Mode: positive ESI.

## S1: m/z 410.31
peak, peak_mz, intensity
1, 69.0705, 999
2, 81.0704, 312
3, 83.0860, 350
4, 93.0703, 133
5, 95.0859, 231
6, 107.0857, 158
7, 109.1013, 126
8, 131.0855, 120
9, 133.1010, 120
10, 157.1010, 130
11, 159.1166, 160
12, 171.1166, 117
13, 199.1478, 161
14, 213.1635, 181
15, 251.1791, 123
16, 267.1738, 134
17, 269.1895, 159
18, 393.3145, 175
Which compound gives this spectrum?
By mass alone: 171.1166 C13H15+, 159.1166 C12H15+, 157.1010 C12H13+, 133.1010 C10H13+, 131.0855 C10H11+, 109.1013 C8H13+, 107.0857 C8H11+, 95.0859 C7H11+, 93.0703 C7H9+. RT 3442 s.

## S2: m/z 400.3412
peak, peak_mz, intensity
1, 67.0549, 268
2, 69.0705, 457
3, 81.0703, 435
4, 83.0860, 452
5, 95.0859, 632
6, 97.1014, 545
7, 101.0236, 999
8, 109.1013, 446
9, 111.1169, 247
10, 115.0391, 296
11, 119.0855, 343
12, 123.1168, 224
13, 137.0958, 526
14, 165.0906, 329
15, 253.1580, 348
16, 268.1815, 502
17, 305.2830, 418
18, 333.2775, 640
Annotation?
By mass alone: 137.0958 C9H13O+, 123.1168 C9H15+, 119.0855 C9H11+, 115.0391 C5H7O3+, 111.1169 C8H15+, 109.1013 C8H13+, 101.0236 C4H5O3+, 97.1014 C7H13+, 95.0859 C7H11+. RT 3441 s.

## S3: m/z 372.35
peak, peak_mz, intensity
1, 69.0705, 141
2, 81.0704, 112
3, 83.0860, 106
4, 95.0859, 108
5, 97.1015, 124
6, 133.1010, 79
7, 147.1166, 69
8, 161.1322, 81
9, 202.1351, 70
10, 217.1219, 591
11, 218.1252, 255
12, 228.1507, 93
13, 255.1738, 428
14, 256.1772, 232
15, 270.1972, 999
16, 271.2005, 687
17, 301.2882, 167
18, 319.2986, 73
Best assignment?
By mass alone: 161.1322 C12H17+, 147.1166 C11H15+, 133.1010 C10H13+, 97.1015 C7H13+, 95.0859 C7H11+. RT 3441 s.

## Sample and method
Species: Aspergillus wentii
Mass spectrometer: Q Exactive
Dataset: FAC-MS A terreus
Tags: FAC-MS
